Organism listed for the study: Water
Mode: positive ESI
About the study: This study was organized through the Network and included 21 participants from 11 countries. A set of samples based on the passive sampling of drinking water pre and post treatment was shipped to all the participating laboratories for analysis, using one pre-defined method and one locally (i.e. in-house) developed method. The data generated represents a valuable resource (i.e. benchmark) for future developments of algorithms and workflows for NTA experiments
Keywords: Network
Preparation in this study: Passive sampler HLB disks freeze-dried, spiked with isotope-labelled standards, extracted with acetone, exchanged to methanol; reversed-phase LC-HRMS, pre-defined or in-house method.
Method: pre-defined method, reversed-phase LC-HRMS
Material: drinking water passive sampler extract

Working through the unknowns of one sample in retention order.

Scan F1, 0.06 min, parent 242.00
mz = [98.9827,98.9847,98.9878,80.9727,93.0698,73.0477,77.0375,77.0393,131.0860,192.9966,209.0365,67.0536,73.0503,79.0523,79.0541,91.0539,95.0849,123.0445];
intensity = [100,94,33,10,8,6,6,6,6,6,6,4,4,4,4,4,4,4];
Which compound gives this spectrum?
No annotation.

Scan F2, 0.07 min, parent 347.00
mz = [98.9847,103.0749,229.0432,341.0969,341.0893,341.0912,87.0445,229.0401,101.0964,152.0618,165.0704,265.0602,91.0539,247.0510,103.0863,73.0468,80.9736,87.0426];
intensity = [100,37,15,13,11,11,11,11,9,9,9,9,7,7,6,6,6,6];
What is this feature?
Fragments with one fitting formula: 103.0863 C4H11N2O+, 101.0964 C6H13O+, 91.0539 C7H7+, 87.0445 C4H7O2+.

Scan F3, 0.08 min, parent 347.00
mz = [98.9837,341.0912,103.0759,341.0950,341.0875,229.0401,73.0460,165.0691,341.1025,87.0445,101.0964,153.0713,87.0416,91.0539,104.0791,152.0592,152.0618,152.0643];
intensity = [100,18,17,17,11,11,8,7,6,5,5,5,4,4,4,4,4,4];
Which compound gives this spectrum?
Fragments with one fitting formula: 101.0964 C6H13O+, 87.0445 C4H7O2+.

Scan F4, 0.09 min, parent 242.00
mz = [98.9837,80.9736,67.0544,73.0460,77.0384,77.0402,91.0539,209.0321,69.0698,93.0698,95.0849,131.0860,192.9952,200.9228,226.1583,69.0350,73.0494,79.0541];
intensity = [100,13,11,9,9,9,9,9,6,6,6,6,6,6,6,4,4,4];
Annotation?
No confident match or formula.

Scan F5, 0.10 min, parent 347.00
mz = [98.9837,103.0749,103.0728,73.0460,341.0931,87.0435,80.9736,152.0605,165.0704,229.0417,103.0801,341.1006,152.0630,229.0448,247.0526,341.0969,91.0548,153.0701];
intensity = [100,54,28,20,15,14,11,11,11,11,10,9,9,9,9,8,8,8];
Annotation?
No annotation.

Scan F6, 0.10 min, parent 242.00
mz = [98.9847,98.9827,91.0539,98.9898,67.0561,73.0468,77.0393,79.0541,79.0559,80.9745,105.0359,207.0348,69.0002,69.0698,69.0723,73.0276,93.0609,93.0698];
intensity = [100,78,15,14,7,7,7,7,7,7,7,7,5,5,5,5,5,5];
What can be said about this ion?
No confident match or formula.

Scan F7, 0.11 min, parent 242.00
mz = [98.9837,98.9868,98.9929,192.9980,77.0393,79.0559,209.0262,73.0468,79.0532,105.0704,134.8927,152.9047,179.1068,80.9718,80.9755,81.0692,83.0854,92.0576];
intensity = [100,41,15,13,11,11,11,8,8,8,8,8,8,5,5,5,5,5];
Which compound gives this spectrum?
No confident match or formula.

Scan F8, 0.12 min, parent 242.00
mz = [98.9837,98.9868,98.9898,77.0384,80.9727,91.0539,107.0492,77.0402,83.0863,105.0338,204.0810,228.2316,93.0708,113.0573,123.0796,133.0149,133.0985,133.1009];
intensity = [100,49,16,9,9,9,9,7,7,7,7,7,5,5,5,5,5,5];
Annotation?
No confident match or formula.

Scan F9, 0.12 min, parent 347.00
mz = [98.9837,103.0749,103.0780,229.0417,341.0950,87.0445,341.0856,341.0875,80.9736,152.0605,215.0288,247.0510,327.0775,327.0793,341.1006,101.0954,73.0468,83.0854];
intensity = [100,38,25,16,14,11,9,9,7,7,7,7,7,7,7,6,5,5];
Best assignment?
Fragments with one fitting formula: 87.0445 C4H7O2+, 83.0854 C6H11+.

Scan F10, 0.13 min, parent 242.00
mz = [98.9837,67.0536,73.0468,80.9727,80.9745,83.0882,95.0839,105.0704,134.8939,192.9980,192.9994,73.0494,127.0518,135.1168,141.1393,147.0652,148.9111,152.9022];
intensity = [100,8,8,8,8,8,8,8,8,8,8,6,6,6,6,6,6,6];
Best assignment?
Unassigned.

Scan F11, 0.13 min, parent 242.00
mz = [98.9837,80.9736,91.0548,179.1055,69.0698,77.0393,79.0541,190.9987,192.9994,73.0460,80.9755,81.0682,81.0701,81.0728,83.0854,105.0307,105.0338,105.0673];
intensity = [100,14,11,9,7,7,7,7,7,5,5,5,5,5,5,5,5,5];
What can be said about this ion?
Not annotated.

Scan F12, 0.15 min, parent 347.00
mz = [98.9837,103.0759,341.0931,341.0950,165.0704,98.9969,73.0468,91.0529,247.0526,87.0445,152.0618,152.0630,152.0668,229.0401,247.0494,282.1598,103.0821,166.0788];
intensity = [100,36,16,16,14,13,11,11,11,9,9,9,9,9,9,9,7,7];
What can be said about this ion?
Fragments with one fitting formula: 87.0445 C4H7O2+.

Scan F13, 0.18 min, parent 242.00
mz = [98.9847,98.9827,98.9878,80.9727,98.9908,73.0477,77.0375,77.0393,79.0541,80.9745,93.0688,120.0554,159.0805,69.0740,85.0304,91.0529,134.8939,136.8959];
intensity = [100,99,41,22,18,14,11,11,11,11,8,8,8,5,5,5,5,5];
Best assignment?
Unknown.

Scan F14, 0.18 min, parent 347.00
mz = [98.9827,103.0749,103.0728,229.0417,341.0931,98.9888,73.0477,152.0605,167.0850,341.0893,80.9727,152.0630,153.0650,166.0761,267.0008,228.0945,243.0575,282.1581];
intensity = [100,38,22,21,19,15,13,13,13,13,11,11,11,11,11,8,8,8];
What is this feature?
Unassigned.

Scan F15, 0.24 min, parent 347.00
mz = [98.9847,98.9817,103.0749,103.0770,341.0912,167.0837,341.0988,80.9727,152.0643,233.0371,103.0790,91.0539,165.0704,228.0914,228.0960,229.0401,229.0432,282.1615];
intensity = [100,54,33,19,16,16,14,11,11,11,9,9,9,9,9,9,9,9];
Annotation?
Fragments with one fitting formula: 91.0539 C7H7+.
